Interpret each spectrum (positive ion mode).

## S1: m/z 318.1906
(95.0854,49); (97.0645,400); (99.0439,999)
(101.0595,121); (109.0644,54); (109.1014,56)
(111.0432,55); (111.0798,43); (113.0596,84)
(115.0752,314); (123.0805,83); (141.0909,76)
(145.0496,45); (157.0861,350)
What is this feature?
Ion C15H28NO6+, likely [M+NH4]+ of C15H24O6; structure open. Confidence 0.87. RT = 7.0 min.
Structure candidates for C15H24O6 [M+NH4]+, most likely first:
  CC=COC1C(C2COC(C)(C)O2)OC2OC(C)(C)OC21 0.11
  something else 0.89
Annotated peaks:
  95.0854 C7H11+
  97.0645 C6H9O+
  99.0439 C5H7O2+
  101.0595 C5H9O2+
  109.0644 C7H9O+
  109.1014 C8H13+
  111.0432 C6H7O2+
  111.0798 C7H11O+
  113.0596 C6H9O2+
  115.0752 C6H11O2+
  123.0805 C8H11O+
  141.0909 C8H13O2+
  145.0496 C6H9O4+
  157.0861 C8H13O3+

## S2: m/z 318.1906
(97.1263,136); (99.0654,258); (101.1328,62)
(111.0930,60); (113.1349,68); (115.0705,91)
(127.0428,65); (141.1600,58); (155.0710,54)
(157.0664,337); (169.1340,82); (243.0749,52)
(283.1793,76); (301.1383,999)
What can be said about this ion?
Composition C15H28NO6+; not identified further. A better scan would help confirm this. Some main peaks are unassigned, so the spectrum may be mixed. RT = 7.0 min

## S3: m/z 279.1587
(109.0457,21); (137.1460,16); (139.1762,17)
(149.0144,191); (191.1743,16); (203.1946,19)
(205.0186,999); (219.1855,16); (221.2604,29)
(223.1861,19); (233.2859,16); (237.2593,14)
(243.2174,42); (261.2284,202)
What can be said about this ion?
Composition C16H23O4+; not identified further. A better scan would help confirm this. Some main peaks are unassigned, so the spectrum may be mixed. RT = 7.0 min

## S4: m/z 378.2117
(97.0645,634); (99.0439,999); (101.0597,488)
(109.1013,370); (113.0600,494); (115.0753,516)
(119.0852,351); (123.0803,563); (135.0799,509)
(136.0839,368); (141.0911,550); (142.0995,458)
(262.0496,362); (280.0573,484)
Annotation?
Best ion formula, uncertain: C17H32NO8+. A better scan would help confirm this. Confidence 0.74. RT = 7.0 min.
Annotated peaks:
  97.0645 C6H9O+
  99.0439 C5H7O2+
  101.0597 C5H9O2+
  109.1013 C8H13+
  113.0600 C6H9O2+
  115.0753 C6H11O2+
  119.0852 C9H11+
  123.0803 C8H11O+
  135.0799 C9H11O+
  141.0911 C8H13O2+

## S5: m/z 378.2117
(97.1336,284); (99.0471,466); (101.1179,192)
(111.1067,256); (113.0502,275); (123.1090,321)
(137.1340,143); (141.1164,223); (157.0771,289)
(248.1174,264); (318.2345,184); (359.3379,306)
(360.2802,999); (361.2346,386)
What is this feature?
Best ion formula, uncertain: C17H32NO8+. A better scan would help confirm this. Some main peaks are unassigned, so the spectrum may be mixed. RT = 7.0 min

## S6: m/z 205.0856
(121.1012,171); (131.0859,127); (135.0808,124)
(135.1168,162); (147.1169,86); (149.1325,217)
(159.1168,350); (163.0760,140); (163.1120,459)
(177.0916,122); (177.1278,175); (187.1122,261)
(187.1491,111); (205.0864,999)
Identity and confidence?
Best ion formula, uncertain: C12H13O3+. A better scan would help confirm this. RT = 7.0 min

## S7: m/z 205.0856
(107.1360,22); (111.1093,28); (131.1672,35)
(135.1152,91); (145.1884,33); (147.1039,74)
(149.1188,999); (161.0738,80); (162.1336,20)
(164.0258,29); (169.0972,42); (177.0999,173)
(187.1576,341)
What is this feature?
Best ion formula, uncertain: C12H13O3+. A better scan would help confirm this. Some main peaks are unassigned, so the spectrum may be mixed. RT = 7.1 min

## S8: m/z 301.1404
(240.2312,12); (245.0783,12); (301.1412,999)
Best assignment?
Ion C16H22NaO4+, likely [M+Na]+ of C16H22O4; structure open. A better scan would help confirm this. Confidence 0.72. RT = 7.1 min.
Structure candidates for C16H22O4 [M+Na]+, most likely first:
  Dibutyl phthalate, CCCCOC(=O)c1ccccc1C(=O)OCCCC 0.26
  something else 0.74
Annotated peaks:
  245.0783 C12H14NaO4+ (loss of C4H8)
  301.1412 C16H22NaO4+ (precursor)

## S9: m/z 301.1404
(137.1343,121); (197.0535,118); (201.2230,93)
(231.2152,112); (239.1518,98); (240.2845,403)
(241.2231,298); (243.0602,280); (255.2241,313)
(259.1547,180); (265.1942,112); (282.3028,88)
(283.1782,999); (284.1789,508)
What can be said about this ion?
Composition C16H22NaO4+; not identified further. A better scan would help confirm this. Some main peaks are unassigned, so the spectrum may be mixed. RT = 7.1 min

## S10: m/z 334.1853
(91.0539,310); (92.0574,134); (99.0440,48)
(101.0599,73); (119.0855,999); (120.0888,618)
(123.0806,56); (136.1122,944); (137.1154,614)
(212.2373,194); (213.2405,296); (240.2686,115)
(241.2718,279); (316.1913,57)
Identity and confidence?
By mass alone: 136.1122 C9H14N+, 123.0806 C8H11O+, 119.0855 C9H11+, 101.0599 C5H9O2+, 91.0539 C7H7+. Possible markers: 91.0539 (benzyl or tropylium). RT = 7.1 min

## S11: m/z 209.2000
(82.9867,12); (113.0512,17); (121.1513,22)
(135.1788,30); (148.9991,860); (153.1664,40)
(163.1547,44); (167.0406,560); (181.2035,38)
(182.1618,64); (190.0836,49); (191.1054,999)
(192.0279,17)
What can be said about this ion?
Reads as siloxane background ion. A better scan would help confirm this. Confidence 0.93. RT = 7.1 min

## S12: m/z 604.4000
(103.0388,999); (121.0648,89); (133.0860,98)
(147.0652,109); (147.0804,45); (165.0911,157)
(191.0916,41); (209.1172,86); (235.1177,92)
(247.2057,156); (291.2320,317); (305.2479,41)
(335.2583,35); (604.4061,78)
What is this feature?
By mass alone: 147.0652 C6H11O4+, 133.0860 C6H13O3+, 121.0648 C8H9O+, 103.0388 C4H7O3+. Tentative formulas, best first: C38H54NO5+ 0.10. RT = 7.1 min

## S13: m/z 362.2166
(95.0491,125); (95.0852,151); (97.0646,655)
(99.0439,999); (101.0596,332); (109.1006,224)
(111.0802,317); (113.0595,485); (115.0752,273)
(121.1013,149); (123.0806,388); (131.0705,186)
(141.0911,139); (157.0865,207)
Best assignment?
Ion C17H32NO7+, likely [M+NH4]+ of C17H28O7; structure open. Confidence 0.79. RT = 7.1 min.
Annotated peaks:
  95.0491 C6H7O+
  95.0852 C7H11+
  97.0646 C6H9O+
  99.0439 C5H7O2+
  101.0596 C5H9O2+
  109.1006 C8H13+
  111.0802 C7H11O+
  113.0595 C6H9O2+
  115.0752 C6H11O2+
  121.1013 C9H13+
  123.0806 C8H11O+
  131.0705 C6H11O3+
  141.0911 C8H13O2+
  157.0865 C8H13O3+

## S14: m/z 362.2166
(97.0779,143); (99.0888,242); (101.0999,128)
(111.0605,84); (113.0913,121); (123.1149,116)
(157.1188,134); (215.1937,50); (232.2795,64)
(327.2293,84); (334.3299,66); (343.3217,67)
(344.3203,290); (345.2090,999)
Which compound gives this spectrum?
Composition C17H32NO7+; not identified further. A better scan would help confirm this. Some main peaks are unassigned, so the spectrum may be mixed. RT = 7.2 min

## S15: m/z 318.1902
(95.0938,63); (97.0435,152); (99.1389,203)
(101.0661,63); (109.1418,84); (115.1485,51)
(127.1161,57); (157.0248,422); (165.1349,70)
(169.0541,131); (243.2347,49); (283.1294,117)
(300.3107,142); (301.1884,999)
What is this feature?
Composition C15H28NO6+; not identified further. A better scan would help confirm this. Some main peaks are unassigned, so the spectrum may be mixed. RT = 7.2 min

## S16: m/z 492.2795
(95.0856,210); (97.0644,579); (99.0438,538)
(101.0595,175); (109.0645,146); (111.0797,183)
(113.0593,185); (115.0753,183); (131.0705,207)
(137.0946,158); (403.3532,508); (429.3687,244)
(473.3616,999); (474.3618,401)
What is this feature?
Composition C23H42NO10+; not identified further. A better scan would help confirm this. RT = 7.2 min

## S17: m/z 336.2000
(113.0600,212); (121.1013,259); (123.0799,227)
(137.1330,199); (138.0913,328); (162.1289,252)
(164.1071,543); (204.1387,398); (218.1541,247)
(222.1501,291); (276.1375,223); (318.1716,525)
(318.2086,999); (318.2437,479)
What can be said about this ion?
Best ion formula, uncertain: C15H30NO7+. This ion alone may not settle the call. RT = 7.2 min

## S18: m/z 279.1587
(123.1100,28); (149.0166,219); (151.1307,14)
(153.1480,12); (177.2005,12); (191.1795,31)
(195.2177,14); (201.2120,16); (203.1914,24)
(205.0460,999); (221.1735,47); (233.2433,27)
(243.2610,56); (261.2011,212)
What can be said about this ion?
Composition C16H23O4+; not identified further. A better scan would help confirm this. Some main peaks are unassigned, so the spectrum may be mixed. RT = 7.2 min

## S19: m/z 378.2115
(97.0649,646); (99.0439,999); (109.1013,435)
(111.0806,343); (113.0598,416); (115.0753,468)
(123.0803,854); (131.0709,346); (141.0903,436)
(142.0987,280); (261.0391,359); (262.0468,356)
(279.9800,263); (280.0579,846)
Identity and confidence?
Best ion formula, uncertain: C17H32NO8+. The call may need more than this one scan. Confidence 0.58. RT = 7.2 min.
Annotated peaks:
  97.0649 C6H9O+
  99.0439 C5H7O2+
  109.1013 C8H13+
  111.0806 C7H11O+
  113.0598 C6H9O2+
  115.0753 C6H11O2+
  123.0803 C8H11O+
  131.0709 C6H11O3+
  141.0903 C8H13O2+

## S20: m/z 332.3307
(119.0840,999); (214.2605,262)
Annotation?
Best ion formula, uncertain: C23H42N+. RT = 7.2 min

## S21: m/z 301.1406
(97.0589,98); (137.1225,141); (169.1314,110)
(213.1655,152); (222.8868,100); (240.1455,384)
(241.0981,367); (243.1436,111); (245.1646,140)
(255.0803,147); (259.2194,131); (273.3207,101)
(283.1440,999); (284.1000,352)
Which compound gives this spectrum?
Composition C16H22NaO4+; not identified further. This ion alone may not settle the call. Some main peaks are unassigned, so the spectrum may be mixed. RT = 7.3 min

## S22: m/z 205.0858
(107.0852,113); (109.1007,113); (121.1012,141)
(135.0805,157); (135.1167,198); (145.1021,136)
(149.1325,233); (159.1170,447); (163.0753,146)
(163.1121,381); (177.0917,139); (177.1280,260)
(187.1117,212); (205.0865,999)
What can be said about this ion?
Best ion formula, uncertain: C12H13O3+. A better scan would help confirm this. RT = 7.3 min

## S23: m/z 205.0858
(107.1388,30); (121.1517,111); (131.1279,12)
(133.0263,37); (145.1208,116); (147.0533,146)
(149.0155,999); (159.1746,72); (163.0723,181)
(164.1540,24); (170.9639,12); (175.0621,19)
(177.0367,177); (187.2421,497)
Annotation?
Best ion formula, uncertain: C12H13O3+. A better scan would help confirm this. Some main peaks are unassigned, so the spectrum may be mixed. RT = 7.3 min

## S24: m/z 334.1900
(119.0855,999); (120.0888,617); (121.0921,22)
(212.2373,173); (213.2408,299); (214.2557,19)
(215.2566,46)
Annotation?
By mass alone: 119.0855 C9H11+. RT = 7.3 min

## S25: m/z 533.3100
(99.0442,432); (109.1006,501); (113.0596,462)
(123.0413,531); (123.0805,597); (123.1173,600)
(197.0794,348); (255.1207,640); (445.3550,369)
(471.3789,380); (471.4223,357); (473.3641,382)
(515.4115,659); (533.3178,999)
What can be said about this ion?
Best ion formula, uncertain: C30H45O8+. RT = 7.3 min

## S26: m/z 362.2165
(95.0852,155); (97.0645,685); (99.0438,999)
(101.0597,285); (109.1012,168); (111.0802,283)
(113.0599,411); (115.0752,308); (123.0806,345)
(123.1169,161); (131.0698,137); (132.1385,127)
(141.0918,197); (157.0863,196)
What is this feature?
Ion C17H32NO7+, likely [M+NH4]+ of C17H28O7; structure open. Confidence 0.79. RT = 7.3 min.
Annotated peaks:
  95.0852 C7H11+
  97.0645 C6H9O+
  99.0438 C5H7O2+
  101.0597 C5H9O2+
  109.1012 C8H13+
  111.0802 C7H11O+
  113.0599 C6H9O2+
  115.0752 C6H11O2+
  123.0806 C8H11O+
  123.1169 C9H15+
  131.0698 C6H11O3+
  141.0918 C8H13O2+
  157.0863 C8H13O3+

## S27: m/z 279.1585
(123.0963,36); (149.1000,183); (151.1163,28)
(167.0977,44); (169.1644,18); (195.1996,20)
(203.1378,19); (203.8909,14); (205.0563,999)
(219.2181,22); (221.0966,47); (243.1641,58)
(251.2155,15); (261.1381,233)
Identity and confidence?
Composition C16H23O4+; not identified further. A better scan would help confirm this. Some main peaks are unassigned, so the spectrum may be mixed. RT = 7.4 min

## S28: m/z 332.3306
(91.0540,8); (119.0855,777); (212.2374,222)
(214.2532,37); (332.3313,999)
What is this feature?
[M]+ of C23H42N; probably dodecyl-[(4-ethylphenyl)methyl]-dimethylazanium, CCCCCCCCCCCC[N+](C)(C)Cc1ccc(CC)cc1 or a near isomer. Confidence 0.72. RT = 7.4 min.
Structure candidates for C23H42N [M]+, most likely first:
  dodecyl-[(4-ethylphenyl)methyl]-dimethylazanium, CCCCCCCCCCCC[N+](C)(C)Cc1ccc(CC)cc1 0.72
  something else 0.28
Annotated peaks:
  119.0855 C9H11+
  212.2374 C14H30N+
  214.2532 C14H32N+
  332.3313 C23H42N+ (precursor)

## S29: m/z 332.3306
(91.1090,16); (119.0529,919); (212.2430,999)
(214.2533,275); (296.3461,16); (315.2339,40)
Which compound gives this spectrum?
Composition C23H42N+; not identified further. A better scan would help confirm this. Some main peaks are unassigned, so the spectrum may be mixed. RT = 7.4 min

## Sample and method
Organism or sample type: Homo sapiens
MS platform: LTQ Orbitrap Velos
Preparation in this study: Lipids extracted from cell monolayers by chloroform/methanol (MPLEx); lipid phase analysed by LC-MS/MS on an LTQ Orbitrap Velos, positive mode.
Time: 72 h
Material: hepatocarcinoma cell line cells
Extract: chloroform/methanol lipid phase (MPLEx)
Method: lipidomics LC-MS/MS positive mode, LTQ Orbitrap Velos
Treatment: mock infection (no virus)
Project: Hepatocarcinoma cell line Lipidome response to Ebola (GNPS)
Tags: omics, lipidomics, Ebola
